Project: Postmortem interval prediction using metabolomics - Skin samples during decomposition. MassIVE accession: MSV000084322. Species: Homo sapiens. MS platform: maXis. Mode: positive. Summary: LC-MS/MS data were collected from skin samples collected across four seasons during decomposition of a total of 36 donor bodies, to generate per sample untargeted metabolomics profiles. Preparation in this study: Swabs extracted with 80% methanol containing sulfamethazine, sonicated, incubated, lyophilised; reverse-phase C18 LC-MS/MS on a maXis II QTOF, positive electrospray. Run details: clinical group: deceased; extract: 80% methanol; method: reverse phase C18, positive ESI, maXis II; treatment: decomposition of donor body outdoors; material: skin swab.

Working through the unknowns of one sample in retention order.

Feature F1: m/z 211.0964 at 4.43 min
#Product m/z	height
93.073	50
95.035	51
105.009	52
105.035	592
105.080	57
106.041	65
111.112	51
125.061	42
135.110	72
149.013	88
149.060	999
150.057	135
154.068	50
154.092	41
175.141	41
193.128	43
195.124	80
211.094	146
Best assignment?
[M+H]+ of C11H14O4, probably 2-(2-Hydroxyethoxy)ethyl benzoate, O=C(OCCOCCO)c1ccccc1. Class: Benzene and substituted derivatives. A better scan would help confirm this. Confidence 0.77.
Assigned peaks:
- 211.094 precursor
- 149.060 C9H9O2+ (piece *CCOC(=O)c1ccccc1)
- 125.061 C7H9O2+ (loss of C4H6O2)
- 95.035 C2H7O4+
Structure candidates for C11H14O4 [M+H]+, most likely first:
- 0.77 2-(2-Hydroxyethoxy)ethyl benzoate, O=C(OCCOCCO)c1ccccc1
- 0.23 something else

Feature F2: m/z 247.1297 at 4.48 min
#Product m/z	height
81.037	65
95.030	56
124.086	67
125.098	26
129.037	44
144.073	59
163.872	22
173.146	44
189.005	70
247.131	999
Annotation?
Ion formula probably C13H20NaO3+.

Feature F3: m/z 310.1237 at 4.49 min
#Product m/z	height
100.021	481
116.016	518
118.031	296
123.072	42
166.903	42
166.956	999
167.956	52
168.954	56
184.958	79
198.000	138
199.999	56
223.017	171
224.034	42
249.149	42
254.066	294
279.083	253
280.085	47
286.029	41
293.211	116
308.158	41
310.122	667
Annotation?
C12H25NO4PS+; most likely C12H24NO4PS as [M+H]+. No structure assigned. Confidence 0.80.
Assigned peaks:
- 310.122 precursor
- 279.083 C11H20O4PS+ (loss of CH5N)
- 223.017 C7H12O4PS+ (loss of C5H13N)
- 198.000 C4H9NO4PS+
- 166.956 C3H4O4PS+
- 118.031 C4H8NOS+
- 116.016 C4H6NOS+
- 100.021 C4H6NS+

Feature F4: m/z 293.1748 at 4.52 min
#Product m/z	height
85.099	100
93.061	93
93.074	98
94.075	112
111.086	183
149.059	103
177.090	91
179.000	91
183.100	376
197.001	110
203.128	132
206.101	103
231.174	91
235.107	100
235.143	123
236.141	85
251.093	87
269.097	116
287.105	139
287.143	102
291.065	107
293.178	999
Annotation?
Ion formula probably C17H25O4+. A better scan would help confirm this.

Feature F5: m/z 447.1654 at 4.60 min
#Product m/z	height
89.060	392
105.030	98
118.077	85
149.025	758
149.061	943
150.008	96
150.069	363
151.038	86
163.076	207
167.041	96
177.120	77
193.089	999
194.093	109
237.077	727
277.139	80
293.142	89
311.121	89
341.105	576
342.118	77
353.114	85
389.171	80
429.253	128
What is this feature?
C23H27O9+; most likely C23H26O9 as [M+H]+. No structure assigned. Class: Benzene and substituted derivatives. A better scan would help confirm this. Confidence 0.85.
Assigned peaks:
- 341.105 C19H17O6+
- 293.142 C16H21O5+
- 237.077 C12H13O5+
- 163.076 C10H11O2+
- 151.038 C8H7O3+
- 149.061 C9H9O2+
- 149.025 C8H5O3+
- 89.060 C4H9O2+
Structure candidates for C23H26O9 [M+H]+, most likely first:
- 0.18 O=C(OCCOCCOC(=O)c1ccccc1C(=O)OCCOCCO)c1ccccc1 (in silico)
- 0.82 something else

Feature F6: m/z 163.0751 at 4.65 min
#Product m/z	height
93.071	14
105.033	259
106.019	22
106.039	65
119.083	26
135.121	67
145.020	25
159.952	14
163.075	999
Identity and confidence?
C10H11O2+; most likely C10H10O2 as [M+H]+. No structure assigned. Confidence 0.82.
Assigned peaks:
- 163.075 precursor
- 105.033 C7H5O+ (loss of C3H6O)
- 93.071 C7H9+ (loss of C3H2O2)
Structure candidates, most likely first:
- 0.29 Allyl benzoate, C=CCOC(=O)c1ccccc1 as [M+H]+
- 0.19 Benzoylacetone, CC(=O)CC(=O)c1ccccc1 as [M+H]+
- 0.04 cyclopropyl benzoate, O=C(OC1CC1)c1ccccc1 as [M+H]+
- 0.04 3-hydroxypropyl benzoate, O=C(OCCCO)c1ccccc1 as [M+H-H2O]+
- 0.44 something else

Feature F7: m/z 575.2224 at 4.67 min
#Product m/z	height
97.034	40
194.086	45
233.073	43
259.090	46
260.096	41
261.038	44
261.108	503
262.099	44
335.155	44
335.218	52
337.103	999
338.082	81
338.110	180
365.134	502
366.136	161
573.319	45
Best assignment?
C31H36NaO9+; most likely C31H36O9 as [M+Na]+. No structure assigned. Confidence 0.76.
Assigned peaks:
- 365.134 C20H22NaO5+
- 337.103 C18H18NaO5+
- 261.108 C13H18NaO4+

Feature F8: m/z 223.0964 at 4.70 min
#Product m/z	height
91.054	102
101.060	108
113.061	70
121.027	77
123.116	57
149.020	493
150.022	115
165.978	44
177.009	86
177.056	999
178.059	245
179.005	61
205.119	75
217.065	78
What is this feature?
[M+H]+ of C12H14O4, probably Diethyl phthalate, CCOC(=O)c1ccccc1C(=O)OCC. A better scan would help confirm this. Confidence 0.71.
Assigned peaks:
- 177.056 C10H9O3+ (loss of C2H6O)
- 123.116 C9H15+ (loss of C3O4)
- 121.027 C7H5O2+
- 113.061 C6H9O2+
- 101.060 C5H9O2+
- 91.054 C7H7+
Structure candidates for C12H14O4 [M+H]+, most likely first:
- 0.71 Diethyl phthalate, CCOC(=O)c1ccccc1C(=O)OCC
- 0.05 3,3-diethoxy-2-benzofuran-1-one, CCOC1(OCC)OC(=O)c2ccccc21
- 0.24 something else

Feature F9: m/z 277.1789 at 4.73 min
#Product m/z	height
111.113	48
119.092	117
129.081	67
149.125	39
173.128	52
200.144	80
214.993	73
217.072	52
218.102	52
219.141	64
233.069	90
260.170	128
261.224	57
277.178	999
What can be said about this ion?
Ion formula probably C15H26NaO3+. A better scan would help confirm this.

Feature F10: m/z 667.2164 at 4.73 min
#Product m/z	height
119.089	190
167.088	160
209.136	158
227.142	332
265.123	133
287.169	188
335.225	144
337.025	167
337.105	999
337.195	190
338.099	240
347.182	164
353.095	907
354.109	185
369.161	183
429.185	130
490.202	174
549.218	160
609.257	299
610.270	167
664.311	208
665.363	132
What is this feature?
No annotation.

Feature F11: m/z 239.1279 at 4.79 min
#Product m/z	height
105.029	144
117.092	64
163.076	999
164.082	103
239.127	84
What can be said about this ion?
C13H19O4+; most likely C13H18O4 as [M+H]+. No structure assigned. Class: Benzene and substituted derivatives. A better scan would help confirm this. Confidence 0.92.
Assigned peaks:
- 239.127 precursor
- 163.076 C10H11O2+ (loss of C3H8O2)
- 117.092 C6H13O2+

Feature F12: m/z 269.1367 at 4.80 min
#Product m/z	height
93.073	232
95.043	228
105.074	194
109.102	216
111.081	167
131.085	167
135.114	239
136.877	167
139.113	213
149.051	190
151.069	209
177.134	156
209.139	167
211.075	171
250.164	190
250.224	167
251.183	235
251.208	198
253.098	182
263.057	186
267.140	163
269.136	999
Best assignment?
The ion is C12H22NaO5+. This ion alone may not settle the call.

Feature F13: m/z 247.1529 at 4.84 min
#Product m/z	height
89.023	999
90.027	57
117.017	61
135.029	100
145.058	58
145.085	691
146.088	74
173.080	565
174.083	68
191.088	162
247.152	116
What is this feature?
[M+H]+ of C12H22O5, probably dibutyl (s)-malate, CCCCOC(=O)CC(O)C(=O)OCCCC. Confidence 0.73.
Assigned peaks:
- 247.152 precursor
- 173.080 C8H13O4+ (loss of C4H10O)
- 145.085 C7H13O3+
- 135.029 C4H7O5+
- 117.017 C4H5O4+
- 89.023 C3H5O3+
Structure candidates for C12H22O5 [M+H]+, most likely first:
- 0.73 dibutyl (s)-malate, CCCCOC(=O)CC(O)C(=O)OCCCC
- 0.27 something else

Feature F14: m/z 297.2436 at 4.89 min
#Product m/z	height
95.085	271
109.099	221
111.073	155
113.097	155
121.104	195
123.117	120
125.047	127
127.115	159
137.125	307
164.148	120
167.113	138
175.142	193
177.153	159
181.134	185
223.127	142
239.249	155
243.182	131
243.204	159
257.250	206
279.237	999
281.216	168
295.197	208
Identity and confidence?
The ion is C18H33O3+. A better scan would help confirm this. Much of the strong signal is not assigned to this ion.

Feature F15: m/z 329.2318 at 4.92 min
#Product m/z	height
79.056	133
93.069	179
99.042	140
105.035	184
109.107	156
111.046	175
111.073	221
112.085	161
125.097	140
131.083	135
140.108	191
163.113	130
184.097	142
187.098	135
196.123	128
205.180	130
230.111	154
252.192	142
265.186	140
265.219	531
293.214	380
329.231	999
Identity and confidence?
Ion formula probably C18H33O5+. A better scan would help confirm this.

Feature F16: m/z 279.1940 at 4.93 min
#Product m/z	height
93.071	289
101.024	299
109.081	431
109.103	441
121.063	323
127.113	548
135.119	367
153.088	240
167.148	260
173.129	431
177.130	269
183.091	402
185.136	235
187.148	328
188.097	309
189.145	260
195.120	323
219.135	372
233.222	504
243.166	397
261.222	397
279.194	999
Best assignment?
Ion formula probably C17H27O3+.

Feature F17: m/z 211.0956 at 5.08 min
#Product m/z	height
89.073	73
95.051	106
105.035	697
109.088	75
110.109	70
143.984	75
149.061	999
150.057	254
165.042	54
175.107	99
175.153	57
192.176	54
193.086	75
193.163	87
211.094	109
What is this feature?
[M+H]+ of C11H14O4, probably 2-(2-Hydroxyethoxy)ethyl benzoate, O=C(OCCOCCO)c1ccccc1. Class: Benzene and substituted derivatives. A better scan would help confirm this. Confidence 0.71.
Assigned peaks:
- 211.094 precursor
- 193.086 C11H13O3+ (loss of H2O)
- 149.061 C9H9O2+ (piece *CCOC(=O)c1ccccc1)
- 105.035 C7H5O+ benzoyl
Structure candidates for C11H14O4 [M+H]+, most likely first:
- 0.71 2-(2-Hydroxyethoxy)ethyl benzoate, O=C(OCCOCCO)c1ccccc1
- 0.29 something else

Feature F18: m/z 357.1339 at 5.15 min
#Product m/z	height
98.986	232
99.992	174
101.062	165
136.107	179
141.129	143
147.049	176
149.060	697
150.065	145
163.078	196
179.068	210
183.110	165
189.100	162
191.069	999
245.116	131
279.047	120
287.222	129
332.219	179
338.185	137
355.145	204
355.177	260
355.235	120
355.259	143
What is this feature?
Ion formula probably C20H21O6+. A better scan would help confirm this. Much of the strong signal is not assigned to this ion.

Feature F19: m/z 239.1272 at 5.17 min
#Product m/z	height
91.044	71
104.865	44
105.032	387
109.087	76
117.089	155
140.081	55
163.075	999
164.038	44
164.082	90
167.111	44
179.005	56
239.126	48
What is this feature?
C13H19O4+; most likely C13H18O4 as [M+H]+. No structure assigned. Class: Benzene and substituted derivatives. A better scan would help confirm this. Confidence 0.93.
Assigned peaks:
- 239.126 precursor
- 163.075 C10H11O2+ (loss of C3H8O2)
- 105.032 C7H5O+
Structure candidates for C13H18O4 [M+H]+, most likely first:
- 0.17 1-(2-hydroxypropoxy)propan-2-yl benzoate, CC(O)COCC(C)OC(=O)c1ccccc1
- 0.08 1-(1-hydroxypropan-2-yloxy)propan-2-yl benzoate, CC(CO)OCC(C)OC(=O)c1ccccc1
- 0.08 2-(2-hydroxypropoxy)propyl benzoate, CC(O)COC(C)COC(=O)c1ccccc1
- 0.05 3-(3-hydroxypropoxy)propyl benzoate, O=C(OCCCOCCCO)c1ccccc1
- 0.04 2-(1-hydroxypropan-2-yloxy)propyl benzoate, CC(CO)OC(C)COC(=O)c1ccccc1
- 0.58 something else

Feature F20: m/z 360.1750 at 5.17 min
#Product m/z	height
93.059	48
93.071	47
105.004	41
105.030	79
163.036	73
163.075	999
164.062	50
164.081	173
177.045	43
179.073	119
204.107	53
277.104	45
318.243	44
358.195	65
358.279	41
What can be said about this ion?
Formula candidates: C15H26N3O7+ 0.25.

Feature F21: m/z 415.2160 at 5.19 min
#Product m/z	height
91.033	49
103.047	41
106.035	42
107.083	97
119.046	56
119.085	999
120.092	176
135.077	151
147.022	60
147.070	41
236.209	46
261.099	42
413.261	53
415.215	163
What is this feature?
Ion formula probably C18H31N4O7+. The call may need more than this one scan. Confidence 0.56.
Assigned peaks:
- 415.215 precursor
- 261.099 C11H17O7+
- 135.077 C4H11N2O3+
- 119.085 C9H11+
- 119.046 C3H7N2O3+
- 107.083 C3H11N2O2+
Structure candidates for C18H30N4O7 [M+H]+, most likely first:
- 0.05 CCC(C)C(NC(=O)C(CCC(=O)O)NC(=O)CNC(=O)C1CCCN1)C(=O)O (in silico)
- 0.05 CC(C)CC(NC(=O)C(CCC(=O)O)NC(=O)CNC(=O)C1CCCN1)C(=O)O (in silico)
- 0.90 something else

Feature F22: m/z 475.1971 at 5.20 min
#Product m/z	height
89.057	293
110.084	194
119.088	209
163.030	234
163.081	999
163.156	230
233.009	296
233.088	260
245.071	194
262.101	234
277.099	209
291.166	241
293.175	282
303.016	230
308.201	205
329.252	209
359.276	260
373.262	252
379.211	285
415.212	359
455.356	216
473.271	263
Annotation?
Formula candidates: C18H31N6O7S+ 0.11. Low-mass fragments fit 163.156 C6H19N4O+.
